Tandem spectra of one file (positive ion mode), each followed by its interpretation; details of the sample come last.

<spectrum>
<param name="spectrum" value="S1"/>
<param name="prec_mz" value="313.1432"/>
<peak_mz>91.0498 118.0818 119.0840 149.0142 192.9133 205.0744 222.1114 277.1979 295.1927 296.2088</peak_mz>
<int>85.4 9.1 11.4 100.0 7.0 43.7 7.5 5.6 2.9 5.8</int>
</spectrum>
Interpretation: Best ion formula, uncertain: C19H21O4+. Much of the strong signal is not assigned to this ion. Eluted at 8 s.

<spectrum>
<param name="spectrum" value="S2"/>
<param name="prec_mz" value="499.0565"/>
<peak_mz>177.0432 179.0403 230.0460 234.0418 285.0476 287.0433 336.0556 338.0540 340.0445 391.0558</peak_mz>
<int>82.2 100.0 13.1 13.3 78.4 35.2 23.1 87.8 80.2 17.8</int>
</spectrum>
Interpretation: Likely inorganic or metal-containing ion. A better scan would help confirm this. Eluted at 21 s.

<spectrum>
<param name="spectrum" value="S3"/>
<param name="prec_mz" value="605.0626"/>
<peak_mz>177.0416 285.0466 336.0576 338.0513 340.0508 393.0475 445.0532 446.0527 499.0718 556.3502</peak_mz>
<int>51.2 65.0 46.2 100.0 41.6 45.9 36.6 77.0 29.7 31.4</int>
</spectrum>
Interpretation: Likely inorganic or metal-containing ion. A better scan would help confirm this. Eluted at 22 s.

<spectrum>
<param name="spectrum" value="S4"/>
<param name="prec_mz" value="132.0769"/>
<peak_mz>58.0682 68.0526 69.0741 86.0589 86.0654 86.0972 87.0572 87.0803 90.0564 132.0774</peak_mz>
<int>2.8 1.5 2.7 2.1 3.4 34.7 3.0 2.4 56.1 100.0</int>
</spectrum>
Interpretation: Likely Creatine, CN(CC(=O)O)C(=N)N (C4H9N3O2, [M+H]+). Likely class: Carboxylic acids and derivatives. A better scan would help confirm this. Eluted at 22 s.
Candidates for C4H9N3O2 [M+H]+, with the chance of each: Creatine, CN(CC(=O)O)C(=N)N: 89%; other: 11%
Fragment ions: 132.0774 precursor; 90.0564 C3H8NO2+ (loss of CH2N2)

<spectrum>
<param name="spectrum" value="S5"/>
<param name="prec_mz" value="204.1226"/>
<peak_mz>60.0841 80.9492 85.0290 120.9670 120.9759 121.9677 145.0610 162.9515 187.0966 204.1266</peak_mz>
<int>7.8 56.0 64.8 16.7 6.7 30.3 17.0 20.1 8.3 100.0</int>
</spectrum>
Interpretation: Precursor loses NH3 to 187.0966. Fragments with one fitting formula: 145.0610 C5H9N2O3+, 85.0290 C4H5O2+. Eluted at 23 s.

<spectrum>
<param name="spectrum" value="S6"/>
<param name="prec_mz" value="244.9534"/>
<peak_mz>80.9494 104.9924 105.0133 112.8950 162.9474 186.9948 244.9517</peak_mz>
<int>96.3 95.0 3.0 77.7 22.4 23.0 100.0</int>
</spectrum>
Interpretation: Likely inorganic or metal-containing ion. Eluted at 23 s.

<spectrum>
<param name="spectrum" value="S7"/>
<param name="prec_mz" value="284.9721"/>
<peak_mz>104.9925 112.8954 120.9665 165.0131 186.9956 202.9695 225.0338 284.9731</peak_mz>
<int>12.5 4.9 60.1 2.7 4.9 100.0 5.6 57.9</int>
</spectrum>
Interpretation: Likely inorganic or metal-containing ion. Eluted at 24 s.

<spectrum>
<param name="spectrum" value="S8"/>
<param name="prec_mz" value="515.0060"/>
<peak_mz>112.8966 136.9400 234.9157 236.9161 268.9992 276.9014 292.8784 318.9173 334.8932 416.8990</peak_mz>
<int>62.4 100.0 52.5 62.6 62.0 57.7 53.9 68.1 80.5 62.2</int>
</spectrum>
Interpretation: Likely inorganic or metal-containing ion. Eluted at 24 s.

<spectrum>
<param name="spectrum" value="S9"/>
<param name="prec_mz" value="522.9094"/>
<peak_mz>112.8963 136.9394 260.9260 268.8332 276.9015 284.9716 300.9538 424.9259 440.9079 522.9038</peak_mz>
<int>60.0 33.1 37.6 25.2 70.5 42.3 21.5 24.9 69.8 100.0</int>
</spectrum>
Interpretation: Likely inorganic or metal-containing ion. Eluted at 25 s.

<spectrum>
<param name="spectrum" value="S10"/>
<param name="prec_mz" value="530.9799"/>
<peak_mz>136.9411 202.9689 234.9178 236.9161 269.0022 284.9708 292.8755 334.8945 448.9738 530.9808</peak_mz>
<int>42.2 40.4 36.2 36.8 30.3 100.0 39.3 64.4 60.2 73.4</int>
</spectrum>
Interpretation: Likely inorganic or metal-containing ion. Eluted at 25 s.

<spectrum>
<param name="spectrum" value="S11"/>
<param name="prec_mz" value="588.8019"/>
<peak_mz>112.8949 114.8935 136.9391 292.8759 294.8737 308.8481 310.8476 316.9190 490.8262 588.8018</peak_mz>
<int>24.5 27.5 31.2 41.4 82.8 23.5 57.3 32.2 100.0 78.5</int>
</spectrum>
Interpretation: Likely inorganic or metal-containing ion. Eluted at 26 s.

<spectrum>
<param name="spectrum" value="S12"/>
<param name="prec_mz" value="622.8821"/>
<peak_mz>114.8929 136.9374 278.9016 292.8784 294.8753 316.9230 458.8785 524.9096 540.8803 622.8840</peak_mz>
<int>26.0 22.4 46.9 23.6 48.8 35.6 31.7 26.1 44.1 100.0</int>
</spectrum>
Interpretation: Likely inorganic or metal-containing ion. Eluted at 26 s.

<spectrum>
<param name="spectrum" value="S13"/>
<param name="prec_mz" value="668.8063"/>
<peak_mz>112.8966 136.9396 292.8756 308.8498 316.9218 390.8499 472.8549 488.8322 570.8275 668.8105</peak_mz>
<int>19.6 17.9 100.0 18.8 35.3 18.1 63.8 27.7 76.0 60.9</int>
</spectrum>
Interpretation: Likely inorganic or metal-containing ion. Eluted at 26 s.

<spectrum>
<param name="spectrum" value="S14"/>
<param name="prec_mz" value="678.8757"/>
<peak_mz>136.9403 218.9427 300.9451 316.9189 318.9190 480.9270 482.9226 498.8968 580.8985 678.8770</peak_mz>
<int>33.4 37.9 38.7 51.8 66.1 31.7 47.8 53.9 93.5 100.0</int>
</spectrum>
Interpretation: Likely inorganic or metal-containing ion. Eluted at 26 s.

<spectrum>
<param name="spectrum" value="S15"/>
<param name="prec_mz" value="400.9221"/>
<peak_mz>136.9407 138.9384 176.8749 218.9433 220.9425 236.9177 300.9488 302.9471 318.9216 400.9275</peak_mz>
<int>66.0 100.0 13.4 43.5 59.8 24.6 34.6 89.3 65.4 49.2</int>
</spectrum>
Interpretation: Likely inorganic or metal-containing ion. Eluted at 28 s.

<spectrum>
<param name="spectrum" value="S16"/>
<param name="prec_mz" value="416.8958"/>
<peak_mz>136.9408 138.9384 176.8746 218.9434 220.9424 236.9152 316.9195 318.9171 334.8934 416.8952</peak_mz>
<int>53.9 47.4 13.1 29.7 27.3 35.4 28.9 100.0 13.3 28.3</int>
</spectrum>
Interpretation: Likely inorganic or metal-containing ion. Eluted at 28 s.

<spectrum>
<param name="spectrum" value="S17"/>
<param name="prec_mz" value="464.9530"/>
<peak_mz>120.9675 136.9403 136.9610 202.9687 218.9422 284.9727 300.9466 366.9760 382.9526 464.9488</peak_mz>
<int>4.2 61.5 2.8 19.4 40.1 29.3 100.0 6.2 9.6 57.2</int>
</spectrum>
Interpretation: Likely inorganic or metal-containing ion. Eluted at 28 s.

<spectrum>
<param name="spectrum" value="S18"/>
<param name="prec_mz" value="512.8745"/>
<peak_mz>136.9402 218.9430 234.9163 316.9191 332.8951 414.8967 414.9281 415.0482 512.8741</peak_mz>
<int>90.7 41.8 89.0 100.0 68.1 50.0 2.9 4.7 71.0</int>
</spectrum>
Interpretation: Likely inorganic or metal-containing ion. Eluted at 28 s.

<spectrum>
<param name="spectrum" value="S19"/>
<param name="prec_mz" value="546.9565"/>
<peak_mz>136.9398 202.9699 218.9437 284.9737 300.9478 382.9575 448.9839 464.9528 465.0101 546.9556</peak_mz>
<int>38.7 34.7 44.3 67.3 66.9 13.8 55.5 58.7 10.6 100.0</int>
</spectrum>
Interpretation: Likely inorganic or metal-containing ion. Eluted at 28 s.

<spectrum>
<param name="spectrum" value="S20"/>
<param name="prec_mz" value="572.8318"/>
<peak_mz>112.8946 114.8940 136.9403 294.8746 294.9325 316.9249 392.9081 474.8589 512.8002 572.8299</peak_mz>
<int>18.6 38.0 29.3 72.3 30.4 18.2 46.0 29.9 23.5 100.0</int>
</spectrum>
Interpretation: Likely inorganic or metal-containing ion. Eluted at 29 s.

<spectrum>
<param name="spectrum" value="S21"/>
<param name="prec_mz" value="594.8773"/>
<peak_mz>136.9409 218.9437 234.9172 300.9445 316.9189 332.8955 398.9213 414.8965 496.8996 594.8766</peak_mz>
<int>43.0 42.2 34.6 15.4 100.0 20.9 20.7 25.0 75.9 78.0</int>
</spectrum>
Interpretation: Likely inorganic or metal-containing ion. Eluted at 29 s.

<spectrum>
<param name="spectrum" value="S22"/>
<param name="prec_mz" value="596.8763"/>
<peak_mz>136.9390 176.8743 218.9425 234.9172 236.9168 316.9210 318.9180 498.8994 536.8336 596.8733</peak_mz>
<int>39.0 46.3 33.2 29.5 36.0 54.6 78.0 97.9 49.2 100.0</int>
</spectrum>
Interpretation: Likely inorganic or metal-containing ion. Eluted at 29 s.

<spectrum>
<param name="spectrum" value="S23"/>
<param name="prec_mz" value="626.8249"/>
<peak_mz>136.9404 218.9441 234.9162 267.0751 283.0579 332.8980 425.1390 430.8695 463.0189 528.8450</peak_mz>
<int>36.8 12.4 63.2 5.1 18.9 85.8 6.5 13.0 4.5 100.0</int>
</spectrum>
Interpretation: Likely inorganic or metal-containing ion. Eluted at 29 s.

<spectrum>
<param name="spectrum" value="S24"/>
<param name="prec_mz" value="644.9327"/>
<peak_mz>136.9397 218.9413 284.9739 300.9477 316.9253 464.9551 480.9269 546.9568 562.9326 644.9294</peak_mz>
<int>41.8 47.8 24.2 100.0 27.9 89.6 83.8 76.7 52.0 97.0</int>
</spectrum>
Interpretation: Likely inorganic or metal-containing ion. Eluted at 29 s.

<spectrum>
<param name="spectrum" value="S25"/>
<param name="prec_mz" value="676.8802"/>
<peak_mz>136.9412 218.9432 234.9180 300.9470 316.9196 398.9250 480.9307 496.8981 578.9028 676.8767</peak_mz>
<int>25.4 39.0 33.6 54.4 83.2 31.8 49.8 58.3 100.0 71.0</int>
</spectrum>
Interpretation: Likely inorganic or metal-containing ion. Eluted at 30 s.

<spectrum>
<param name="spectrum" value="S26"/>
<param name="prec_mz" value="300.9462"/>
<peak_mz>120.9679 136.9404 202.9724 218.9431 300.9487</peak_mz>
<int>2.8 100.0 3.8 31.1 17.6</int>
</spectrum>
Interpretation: Likely inorganic or metal-containing ion. Eluted at 30 s.

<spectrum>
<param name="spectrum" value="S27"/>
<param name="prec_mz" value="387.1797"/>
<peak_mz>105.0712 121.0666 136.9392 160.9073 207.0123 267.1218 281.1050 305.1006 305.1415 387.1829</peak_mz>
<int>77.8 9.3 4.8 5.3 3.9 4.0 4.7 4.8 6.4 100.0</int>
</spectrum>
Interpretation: Likely formula C22H26O6 ([M+H]+, ion C22H27O6+). A better scan would help confirm this. Eluted at 31 s.
Candidates for C22H26O6 [M+H]+, with the chance of each: Cc1ccc(C2OC3COC(c4ccc(C)cc4)OC3C(C(O)CO)O2)cc1: 46%; Cc1ccc(C2OCC(C3OC(c4ccc(C)cc4)OC3C(O)CO)O2)cc1: 5%; Cc1ccc(C2OCC(C(O)C(O)C3COC(c4ccc(C)cc4)O3)O2)cc1: 3%; other: 46%
Fragment ions: 387.1829 precursor; 305.1415 C17H21O5+ (loss of C5H6O); 281.1050 C14H17O6+ (loss of C8H10); 267.1218 C14H19O5+ (loss of C8H8O); 105.0712 C8H9+

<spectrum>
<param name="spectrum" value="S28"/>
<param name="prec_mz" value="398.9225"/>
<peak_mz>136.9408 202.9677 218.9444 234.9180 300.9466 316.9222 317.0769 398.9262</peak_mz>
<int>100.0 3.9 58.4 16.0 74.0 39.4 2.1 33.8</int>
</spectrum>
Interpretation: Likely inorganic or metal-containing ion. Eluted at 31 s.

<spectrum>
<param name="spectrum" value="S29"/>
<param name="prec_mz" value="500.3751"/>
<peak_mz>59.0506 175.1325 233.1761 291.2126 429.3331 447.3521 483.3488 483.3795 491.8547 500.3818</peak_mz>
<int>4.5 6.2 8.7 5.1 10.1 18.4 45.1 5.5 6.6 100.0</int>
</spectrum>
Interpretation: Ion formula C24H54NO9+; adduct and structure open. Eluted at 34 s.

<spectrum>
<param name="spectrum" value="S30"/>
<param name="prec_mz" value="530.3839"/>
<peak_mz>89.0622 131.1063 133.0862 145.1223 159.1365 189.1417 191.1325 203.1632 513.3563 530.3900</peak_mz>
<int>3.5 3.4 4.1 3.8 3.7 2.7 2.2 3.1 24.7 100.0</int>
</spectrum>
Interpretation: Best ion formula, uncertain: C32H52NO5+. Eluted at 34 s.
Candidates for C32H48O5 [M+NH4]+, with the chance of each: CCOC(=O)C1(C)CCC2(C)CCC3(C)C(=CC(=O)C4C5(C)CCC(=O)OC(C)(C)C5CCC43C)C2C1: 4%; CC(=O)OC1CCC2(C)C(CCC3(C)C2CCC2C4=C(C(C)C)C(=O)CC4(C(=O)O)CCC23C)C1(C)C: 4%; 11-oxoursolic acid acetate, CC(=O)OC1CCC2(C)C(CCC3(C)C2C(=O)C=C2C4C(C)C(C)CCC4(C(=O)O)CCC23C)C1(C)C: 3%; other: 89%
Fragment ions: 530.3900 precursor; 513.3563 C32H49O5+ (loss of NH3); 145.1223 C8H17O2+; 131.1063 C7H15O2+

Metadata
Method: positive mode
Run type: pooled QC
Data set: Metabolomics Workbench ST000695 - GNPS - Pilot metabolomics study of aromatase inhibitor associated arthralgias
